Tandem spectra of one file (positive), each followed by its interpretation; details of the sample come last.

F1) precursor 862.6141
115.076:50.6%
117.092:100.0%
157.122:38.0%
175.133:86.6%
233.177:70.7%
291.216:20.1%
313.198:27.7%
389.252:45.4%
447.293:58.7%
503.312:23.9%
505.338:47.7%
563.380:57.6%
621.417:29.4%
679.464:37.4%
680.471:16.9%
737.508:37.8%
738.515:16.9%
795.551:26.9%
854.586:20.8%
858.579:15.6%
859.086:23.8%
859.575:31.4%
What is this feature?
Fragments with one fitting formula: 117.092 C6H13O2+, 115.076 C6H11O2+. No confident formula. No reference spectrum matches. Retention time: 9.6 min.

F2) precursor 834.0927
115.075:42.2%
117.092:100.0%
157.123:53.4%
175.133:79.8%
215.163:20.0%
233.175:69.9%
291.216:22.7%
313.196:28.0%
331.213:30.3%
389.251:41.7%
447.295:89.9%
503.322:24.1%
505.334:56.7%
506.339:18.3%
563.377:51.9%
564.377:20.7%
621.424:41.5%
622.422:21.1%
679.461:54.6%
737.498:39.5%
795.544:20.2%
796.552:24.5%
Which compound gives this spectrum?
Fragments with one fitting formula: 117.092 C6H13O2+. No confident formula. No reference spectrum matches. Retention time: 9.5 min.

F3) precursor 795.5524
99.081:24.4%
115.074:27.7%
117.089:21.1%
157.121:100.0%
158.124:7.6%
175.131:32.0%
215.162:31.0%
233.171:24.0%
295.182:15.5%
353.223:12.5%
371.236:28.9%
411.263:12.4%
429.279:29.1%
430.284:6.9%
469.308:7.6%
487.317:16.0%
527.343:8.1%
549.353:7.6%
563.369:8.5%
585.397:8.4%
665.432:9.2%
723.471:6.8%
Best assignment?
Fragments with one fitting formula: 99.081 C6H11O+. No confident formula. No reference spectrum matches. Retention time: 9.9 min.

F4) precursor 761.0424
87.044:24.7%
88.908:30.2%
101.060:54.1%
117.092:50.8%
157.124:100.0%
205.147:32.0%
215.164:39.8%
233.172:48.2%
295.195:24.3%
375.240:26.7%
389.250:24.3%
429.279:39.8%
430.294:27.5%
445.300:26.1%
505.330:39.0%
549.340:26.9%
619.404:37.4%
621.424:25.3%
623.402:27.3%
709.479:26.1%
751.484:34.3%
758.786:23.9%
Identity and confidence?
Fragments with one fitting formula: 101.060 C5H9O2+, 87.044 C4H7O2+. No confident formula. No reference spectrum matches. Retention time: 9.4 min.

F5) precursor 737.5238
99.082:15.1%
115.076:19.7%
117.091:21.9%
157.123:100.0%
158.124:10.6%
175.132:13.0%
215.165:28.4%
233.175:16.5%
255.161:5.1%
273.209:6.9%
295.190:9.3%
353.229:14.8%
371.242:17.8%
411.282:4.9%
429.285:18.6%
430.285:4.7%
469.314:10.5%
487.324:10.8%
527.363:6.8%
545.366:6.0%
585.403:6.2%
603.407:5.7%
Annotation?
Fragments with one fitting formula: 117.091 C6H13O2+. No confident formula. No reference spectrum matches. Retention time: 9.6 min.

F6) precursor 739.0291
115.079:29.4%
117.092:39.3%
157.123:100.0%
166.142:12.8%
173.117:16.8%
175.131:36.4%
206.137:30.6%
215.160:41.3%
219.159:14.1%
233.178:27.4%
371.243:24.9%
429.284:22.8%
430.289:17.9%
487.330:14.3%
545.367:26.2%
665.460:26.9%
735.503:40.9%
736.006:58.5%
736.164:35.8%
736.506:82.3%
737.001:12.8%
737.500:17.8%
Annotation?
Fragments with one fitting formula: 173.117 C9H17O3+. No confident formula. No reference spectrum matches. Retention time: 9.4 min.

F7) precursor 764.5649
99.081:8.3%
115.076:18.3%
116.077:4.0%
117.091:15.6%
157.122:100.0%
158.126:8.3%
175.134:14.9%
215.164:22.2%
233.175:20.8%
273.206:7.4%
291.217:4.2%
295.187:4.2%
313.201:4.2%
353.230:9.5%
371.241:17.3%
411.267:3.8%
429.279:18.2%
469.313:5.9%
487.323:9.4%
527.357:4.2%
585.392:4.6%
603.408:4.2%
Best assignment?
Fragments with one fitting formula: 117.091 C6H13O2+, 115.076 C6H11O2+, 99.081 C6H11O+. No confident formula. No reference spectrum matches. Retention time: 9.7 min.

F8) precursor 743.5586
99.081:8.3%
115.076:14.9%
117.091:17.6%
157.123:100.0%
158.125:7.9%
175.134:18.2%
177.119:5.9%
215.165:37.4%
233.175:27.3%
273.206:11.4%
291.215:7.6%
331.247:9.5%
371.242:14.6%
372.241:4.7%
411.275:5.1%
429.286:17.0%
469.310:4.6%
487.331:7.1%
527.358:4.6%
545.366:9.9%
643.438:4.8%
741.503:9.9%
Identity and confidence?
Fragments with one fitting formula: 117.091 C6H13O2+, 115.076 C6H11O2+. No confident formula. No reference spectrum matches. Retention time: 9.6 min.

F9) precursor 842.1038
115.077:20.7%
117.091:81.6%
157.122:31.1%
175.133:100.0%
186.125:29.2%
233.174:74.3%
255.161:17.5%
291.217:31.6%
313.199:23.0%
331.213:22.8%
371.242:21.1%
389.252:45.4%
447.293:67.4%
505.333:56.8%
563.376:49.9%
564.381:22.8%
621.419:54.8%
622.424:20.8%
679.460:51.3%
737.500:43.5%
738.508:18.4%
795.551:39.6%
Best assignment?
Fragments with one fitting formula: 117.091 C6H13O2+. No confident formula. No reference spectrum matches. Retention time: 9.5 min.

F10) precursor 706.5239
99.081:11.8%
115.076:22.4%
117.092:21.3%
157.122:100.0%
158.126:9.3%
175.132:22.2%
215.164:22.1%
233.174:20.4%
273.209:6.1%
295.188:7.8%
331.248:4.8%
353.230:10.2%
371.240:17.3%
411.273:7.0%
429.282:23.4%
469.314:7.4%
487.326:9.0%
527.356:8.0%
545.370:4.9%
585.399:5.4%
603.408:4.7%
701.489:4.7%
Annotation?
Fragments with one fitting formula: 117.092 C6H13O2+, 115.076 C6H11O2+. No confident formula. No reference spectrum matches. Retention time: 9.5 min.

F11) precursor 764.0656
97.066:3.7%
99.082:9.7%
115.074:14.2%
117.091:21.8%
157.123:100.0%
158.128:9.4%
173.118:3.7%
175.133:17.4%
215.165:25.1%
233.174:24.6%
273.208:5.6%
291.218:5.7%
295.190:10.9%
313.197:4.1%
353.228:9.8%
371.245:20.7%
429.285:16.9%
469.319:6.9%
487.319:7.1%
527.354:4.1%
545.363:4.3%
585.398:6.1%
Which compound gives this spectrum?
Fragments with one fitting formula: 117.091 C6H13O2+. No confident formula. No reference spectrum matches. Retention time: 9.7 min.

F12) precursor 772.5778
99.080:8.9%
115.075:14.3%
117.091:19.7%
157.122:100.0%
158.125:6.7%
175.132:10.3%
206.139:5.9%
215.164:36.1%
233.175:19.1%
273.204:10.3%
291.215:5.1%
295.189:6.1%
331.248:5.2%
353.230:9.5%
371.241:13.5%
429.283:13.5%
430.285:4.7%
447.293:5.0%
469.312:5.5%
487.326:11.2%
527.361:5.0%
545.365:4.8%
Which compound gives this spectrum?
Fragments with one fitting formula: 117.091 C6H13O2+, 115.075 C6H11O2+, 99.080 C6H11O+. No confident formula. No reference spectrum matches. Retention time: 9.7 min.

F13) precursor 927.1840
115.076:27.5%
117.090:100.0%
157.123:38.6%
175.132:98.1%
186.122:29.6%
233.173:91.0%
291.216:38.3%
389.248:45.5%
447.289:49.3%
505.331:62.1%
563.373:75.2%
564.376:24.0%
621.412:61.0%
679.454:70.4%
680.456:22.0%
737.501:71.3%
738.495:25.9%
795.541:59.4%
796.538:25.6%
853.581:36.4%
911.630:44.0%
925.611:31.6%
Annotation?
Fragments with one fitting formula: 115.076 C6H11O2+. No confident formula. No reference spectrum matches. Retention time: 10.0 min.

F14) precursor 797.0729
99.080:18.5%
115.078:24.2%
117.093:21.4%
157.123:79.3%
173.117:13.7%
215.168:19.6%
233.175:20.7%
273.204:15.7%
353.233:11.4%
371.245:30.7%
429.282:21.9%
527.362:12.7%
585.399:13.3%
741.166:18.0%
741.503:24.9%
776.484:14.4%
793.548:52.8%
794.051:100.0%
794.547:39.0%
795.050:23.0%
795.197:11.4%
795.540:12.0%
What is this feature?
Fragments with one fitting formula: 173.117 C9H17O3+. No confident formula. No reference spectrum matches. Retention time: 9.7 min.

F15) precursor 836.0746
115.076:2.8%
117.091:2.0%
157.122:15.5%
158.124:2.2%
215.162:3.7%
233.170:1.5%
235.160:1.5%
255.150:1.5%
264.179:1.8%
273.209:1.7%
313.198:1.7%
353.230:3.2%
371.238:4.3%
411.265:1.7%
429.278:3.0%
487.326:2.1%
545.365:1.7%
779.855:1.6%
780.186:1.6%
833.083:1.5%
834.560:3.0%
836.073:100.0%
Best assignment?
Fragments with one fitting formula: 117.091 C6H13O2+, 115.076 C6H11O2+. No confident formula. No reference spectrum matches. Retention time: 10.0 min.

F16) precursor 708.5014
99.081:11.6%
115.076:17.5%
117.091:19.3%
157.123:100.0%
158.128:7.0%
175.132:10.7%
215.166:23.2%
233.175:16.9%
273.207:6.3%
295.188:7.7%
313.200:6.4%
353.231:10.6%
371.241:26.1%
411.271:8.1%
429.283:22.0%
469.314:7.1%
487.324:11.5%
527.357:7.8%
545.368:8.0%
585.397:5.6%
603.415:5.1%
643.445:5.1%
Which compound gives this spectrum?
Fragments with one fitting formula: 117.091 C6H13O2+, 115.076 C6H11O2+, 99.081 C6H11O+. Formula candidates: C40H70NO9+ (93% of fragment height). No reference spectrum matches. Retention time: 9.4 min.

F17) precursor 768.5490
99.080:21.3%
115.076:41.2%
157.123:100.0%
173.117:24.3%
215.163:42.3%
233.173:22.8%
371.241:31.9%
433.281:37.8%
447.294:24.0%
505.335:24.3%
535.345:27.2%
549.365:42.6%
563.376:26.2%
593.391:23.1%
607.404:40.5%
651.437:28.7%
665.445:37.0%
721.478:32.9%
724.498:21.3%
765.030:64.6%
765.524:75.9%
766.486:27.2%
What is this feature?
Fragments with one fitting formula: 173.117 C9H17O3+, 99.080 C6H11O+. No confident formula. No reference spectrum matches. Retention time: 9.5 min.

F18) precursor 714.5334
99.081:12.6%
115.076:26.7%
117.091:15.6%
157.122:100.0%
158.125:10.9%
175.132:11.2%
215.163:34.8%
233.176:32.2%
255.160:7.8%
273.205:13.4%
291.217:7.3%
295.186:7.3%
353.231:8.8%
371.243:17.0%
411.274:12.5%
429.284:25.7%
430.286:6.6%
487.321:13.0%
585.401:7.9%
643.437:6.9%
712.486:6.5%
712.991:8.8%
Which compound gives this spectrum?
Fragments with one fitting formula: 117.091 C6H13O2+, 99.081 C6H11O+. No confident formula. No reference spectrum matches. Retention time: 9.4 min.

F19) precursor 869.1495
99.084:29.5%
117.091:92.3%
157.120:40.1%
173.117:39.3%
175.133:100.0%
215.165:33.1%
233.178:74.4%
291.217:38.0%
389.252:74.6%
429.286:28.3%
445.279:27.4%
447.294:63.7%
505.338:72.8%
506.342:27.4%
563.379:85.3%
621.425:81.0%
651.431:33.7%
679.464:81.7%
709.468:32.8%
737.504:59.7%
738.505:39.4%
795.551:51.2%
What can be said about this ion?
Fragments with one fitting formula: 173.117 C9H17O3+, 117.091 C6H13O2+. No confident formula. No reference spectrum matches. Retention time: 9.7 min.

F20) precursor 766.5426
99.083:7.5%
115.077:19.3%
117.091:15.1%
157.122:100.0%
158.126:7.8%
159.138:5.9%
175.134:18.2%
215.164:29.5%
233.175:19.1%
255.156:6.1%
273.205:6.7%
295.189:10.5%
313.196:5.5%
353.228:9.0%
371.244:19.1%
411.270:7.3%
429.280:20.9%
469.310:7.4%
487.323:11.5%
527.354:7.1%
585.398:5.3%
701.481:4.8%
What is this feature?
Fragments with one fitting formula: 159.138 C9H19O2+, 117.091 C6H13O2+. No confident formula. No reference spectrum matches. Retention time: 9.7 min.

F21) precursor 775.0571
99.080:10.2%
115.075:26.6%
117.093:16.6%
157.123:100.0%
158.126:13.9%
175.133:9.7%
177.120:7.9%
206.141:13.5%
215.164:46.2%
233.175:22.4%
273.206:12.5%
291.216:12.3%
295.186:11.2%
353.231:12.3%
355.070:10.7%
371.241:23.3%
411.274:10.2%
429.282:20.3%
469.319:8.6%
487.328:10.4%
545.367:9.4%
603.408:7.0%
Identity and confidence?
Fragments with one fitting formula: 115.075 C6H11O2+. No confident formula. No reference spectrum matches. Retention time: 9.7 min.

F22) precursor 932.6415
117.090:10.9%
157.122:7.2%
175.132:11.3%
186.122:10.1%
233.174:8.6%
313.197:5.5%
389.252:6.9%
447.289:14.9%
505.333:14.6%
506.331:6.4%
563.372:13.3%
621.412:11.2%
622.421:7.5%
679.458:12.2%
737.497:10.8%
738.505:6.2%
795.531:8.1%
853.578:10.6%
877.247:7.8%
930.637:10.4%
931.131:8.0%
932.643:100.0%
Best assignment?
No confident formula. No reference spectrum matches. Retention time: 10.0 min.

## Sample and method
Mass spectrometer: impact
Study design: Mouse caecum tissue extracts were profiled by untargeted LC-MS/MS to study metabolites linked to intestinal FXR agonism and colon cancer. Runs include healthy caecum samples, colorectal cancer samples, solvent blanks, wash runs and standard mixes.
Run type: blank
Method: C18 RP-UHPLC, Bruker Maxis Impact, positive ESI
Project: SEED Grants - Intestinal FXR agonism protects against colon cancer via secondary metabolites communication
